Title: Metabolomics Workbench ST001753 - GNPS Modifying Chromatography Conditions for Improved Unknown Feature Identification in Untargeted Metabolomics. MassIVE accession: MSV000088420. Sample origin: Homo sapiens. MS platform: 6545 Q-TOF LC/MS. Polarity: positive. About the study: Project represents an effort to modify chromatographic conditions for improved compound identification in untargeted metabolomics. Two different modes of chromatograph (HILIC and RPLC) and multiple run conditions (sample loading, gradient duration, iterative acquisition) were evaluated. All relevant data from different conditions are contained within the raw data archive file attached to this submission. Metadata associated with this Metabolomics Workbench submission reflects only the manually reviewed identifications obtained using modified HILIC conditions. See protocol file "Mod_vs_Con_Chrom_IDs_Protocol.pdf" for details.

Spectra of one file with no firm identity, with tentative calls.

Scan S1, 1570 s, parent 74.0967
- major [above 25% of base peak]: 44.0495 [C2H6N+ (C2H6 lost)] 46.0654 [C2H8N+ (C2H4 lost)]
- moderate [5-25%]: 42.0346 49.9879 56.0503 57.0328 74.0928
- minor [below 5%]: 46.1420 46.3951 46.4405 46.5029 57.2818
Best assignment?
Best ion formula, uncertain: C4H12N+. Estimated probability 0.50.

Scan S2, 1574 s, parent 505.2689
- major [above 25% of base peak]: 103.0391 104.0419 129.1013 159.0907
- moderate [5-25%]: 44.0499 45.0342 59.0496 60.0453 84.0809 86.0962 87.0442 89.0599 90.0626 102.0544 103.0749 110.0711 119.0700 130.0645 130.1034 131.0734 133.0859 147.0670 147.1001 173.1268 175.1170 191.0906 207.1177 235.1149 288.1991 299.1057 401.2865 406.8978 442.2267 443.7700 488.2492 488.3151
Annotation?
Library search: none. No confident formula. Small ions: 130.0645 C9H8N+, 119.0700 C5H11O3+, 103.0391 C4H7O3+, 102.0544 C4H8NO2+, 89.0599 C4H9O2+, 87.0442 C4H7O2+, 86.0962 C5H12N+, 84.0809 C5H10N+, 60.0453 C2H6NO+, 59.0496 C3H7O+, 45.0342 C2H5O+, 44.0499 C2H6N+. Often a marker: 86.0962 (leucine or isoleucine immonium); isomers are possible.

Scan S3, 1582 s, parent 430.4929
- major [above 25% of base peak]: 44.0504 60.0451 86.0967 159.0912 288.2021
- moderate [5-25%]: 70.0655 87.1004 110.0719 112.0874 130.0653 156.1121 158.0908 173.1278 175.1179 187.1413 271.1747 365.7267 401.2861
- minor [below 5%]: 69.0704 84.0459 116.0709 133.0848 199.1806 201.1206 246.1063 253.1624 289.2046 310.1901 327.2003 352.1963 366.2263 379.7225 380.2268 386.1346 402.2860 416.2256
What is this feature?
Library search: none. No confident formula. Small ions: 159.0912 C10H11N2+, 130.0653 C9H8N+, 86.0967 C5H12N+, 70.0655 C4H8N+, 60.0451 C2H6NO+, 44.0504 C2H6N+. Often a marker: 159.0912 (tryptophan immonium), 86.0967 (leucine or isoleucine immonium); isomers are possible.

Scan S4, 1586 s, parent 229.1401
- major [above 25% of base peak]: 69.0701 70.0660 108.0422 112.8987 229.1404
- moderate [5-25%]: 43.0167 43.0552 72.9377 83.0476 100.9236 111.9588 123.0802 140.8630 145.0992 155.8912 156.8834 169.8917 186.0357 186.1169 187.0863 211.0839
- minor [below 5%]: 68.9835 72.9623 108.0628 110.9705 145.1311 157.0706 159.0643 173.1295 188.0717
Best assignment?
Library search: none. No confident formula. Small ions: 43.0552 C3H7+.

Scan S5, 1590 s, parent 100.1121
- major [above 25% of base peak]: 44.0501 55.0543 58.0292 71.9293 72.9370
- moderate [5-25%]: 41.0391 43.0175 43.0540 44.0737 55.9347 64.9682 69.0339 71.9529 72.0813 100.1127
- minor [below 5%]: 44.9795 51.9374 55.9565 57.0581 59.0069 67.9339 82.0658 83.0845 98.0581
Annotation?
Likely formula C6H13N ([M+H]+, ion C6H14N+). Some main peaks are unassigned, so the spectrum may be mixed.

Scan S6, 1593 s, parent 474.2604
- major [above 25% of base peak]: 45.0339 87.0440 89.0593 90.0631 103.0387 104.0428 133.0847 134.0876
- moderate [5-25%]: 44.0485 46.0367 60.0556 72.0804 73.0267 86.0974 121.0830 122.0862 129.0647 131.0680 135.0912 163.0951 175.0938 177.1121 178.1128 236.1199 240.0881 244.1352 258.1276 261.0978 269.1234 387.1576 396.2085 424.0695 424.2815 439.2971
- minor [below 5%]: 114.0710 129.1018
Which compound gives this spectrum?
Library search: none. No confident formula. Small ions: 103.0387 C4H7O3+, 89.0593 C4H9O2+, 87.0440 C4H7O2+, 86.0974 C5H12N+, 72.0804 C4H10N+, 45.0339 C2H5O+, 44.0485 C2H6N+. Often a marker: 89.0593 (polyethylene glycol unit); isomers are possible.

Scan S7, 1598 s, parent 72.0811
- major [above 25% of base peak]: 42.0356 44.0503 [C2H6N+ (C2H4 lost)] 55.0542 [C4H7+ (NH3 lost)] 55.9347 56.0496 [C3H6N+ (CH4 lost)] 57.0573 72.0805 [C4H10N+ precursor]
- moderate [5-25%]: 43.9531 55.9571
- minor [below 5%]: 42.2518 44.2576 55.1678 55.3112
Annotation?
Best ion formula, uncertain: C4H10N+. Estimated probability 0.64.

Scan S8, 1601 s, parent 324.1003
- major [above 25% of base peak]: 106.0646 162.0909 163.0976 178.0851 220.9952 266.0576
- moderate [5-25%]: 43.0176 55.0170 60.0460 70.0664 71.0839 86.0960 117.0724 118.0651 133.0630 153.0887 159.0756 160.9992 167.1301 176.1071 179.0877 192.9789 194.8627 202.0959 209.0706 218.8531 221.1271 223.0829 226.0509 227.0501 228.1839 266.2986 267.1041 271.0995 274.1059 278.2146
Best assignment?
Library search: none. Candidate ion formulas, none certain: C14H18N3O4S+, score 0.35. Small ions: 118.0651 C8H8N+, 106.0646 C7H8N+, 86.0960 C5H12N+, 55.0170 C3H3O+, 43.0176 C2H3O+. Often a marker: 86.0960 (leucine or isoleucine immonium); isomers are possible.

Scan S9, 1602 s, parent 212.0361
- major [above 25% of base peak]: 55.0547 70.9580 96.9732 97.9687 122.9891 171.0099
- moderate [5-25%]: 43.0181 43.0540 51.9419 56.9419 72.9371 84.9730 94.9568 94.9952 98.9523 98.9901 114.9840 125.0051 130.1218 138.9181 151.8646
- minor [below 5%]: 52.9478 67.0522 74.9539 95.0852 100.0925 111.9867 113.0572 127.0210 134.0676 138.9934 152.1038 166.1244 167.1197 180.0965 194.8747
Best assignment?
Reads as inorganic or metal-containing ion. Estimated probability 0.80.

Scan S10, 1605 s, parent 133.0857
- major [above 25% of base peak]: 45.0344 [C2H5O+ (C4H8O2 lost)]
- moderate [5-25%]: 60.9871 68.9353 71.9299 72.9365 88.9327 90.9037
- minor [below 5%]: 44.0616 59.9298 62.9807 65.9654 68.9614 69.9435 71.9509 73.0035 75.0023 76.9960 79.0556 85.0117 86.0048 88.9148 90.9763 100.9573 105.0709 115.0541 131.0504
Annotation?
Likely formula C6H12O3 ([M+H]+, ion C6H13O3+). Estimated probability 0.76.
Chance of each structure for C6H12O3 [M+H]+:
- Paraldehyde, CC1OC(C)OC(C)O1: 0.37
- not listed: 0.63

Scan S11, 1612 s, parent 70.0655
- major [above 25% of base peak]: 70.0651 [C4H8N+ precursor]
- moderate [5-25%]: 41.0398 42.0344 [C2H4N+ (C2H4 lost)] 43.0542 [C3H7+ (HCN lost)] 43.9553 44.0499 [C2H6N+ (C2H2 lost)] 53.0393 [C4H5+ (NH3 lost)] 53.9371 68.0487
- minor [below 5%]: 53.0610
Which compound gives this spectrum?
Likely formula C4H7N ([M+H]+, ion C4H8N+). Estimated probability 0.94.
Chance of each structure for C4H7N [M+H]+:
- 1-Pyrroline, C1=NCCC1: 0.17
- 1-vinylaziridine, C=CN1CC1: 0.05
- 2-methylcyclopropan-1-imine, CC1CC1=N: 0.04
- not listed: 0.74

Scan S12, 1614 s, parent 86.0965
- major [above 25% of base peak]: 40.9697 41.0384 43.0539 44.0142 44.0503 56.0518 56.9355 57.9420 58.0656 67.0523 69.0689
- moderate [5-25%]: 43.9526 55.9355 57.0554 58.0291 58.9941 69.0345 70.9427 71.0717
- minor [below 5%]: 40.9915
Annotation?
Best ion formula, uncertain: C5H12N+. The call may need more than this one scan. Some main peaks are unassigned, so the spectrum may be mixed.

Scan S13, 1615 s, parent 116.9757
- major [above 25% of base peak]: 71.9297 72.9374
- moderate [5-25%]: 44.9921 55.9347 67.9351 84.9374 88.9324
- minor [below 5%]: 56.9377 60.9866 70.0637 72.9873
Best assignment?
Reads as inorganic or metal-containing ion. Estimated probability 0.80.

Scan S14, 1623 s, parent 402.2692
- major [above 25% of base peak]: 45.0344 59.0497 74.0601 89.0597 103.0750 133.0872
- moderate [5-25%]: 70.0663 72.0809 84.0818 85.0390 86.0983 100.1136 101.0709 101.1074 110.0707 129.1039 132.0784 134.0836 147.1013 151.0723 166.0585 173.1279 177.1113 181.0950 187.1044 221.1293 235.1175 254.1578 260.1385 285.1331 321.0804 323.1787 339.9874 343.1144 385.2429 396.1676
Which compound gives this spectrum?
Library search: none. Candidate ion formulas, none certain: C18H36N5O5+, score 0.16. Small ions: 101.1074 C5H13N2+, 101.0709 C4H9N2O+, 89.0597 C4H9O2+, 85.0390 C3H5N2O+, 84.0818 C5H10N+, 74.0601 C3H8NO+, 72.0809 C4H10N+, 59.0497 C3H7O+, 45.0344 C2H5O+. Often a marker: 89.0597 (polyethylene glycol unit); isomers are possible.

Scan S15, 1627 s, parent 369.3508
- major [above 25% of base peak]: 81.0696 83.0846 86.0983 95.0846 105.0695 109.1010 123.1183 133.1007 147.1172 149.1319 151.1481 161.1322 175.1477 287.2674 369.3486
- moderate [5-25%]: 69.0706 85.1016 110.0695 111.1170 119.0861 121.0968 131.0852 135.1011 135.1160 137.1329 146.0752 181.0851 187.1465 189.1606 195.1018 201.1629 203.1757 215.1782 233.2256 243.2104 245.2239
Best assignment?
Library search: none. No confident formula. Small ions: 161.1322 C12H17+, 151.1481 C11H19+, 149.1319 C11H17+, 147.1172 C11H15+, 137.1329 C10H17+, 135.1011 C6H15O3+, 133.1007 C10H13+, 131.0852 C10H11+, 119.0861 C9H11+, 111.1170 C8H15+, 109.1010 C8H13+, 105.0695 C8H9+, 85.1016 C6H13+, 83.0846 C6H11+, 81.0696 C6H9+, 69.0706 C5H9+.

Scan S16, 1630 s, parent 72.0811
- major [above 25% of base peak]: 42.0351 44.0504 [C2H6N+ (C2H4 lost)] 55.0537 [C4H7+ (NH3 lost)] 56.0495 [C3H6N+ (CH4 lost)] 57.0581 72.0809 [C4H10N+ precursor]
- moderate [5-25%]: 51.2610 55.9338
- minor [below 5%]: 40.2506 42.0596 55.9568
Which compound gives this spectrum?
Best ion formula, uncertain: C4H10N+. Estimated probability 0.64.
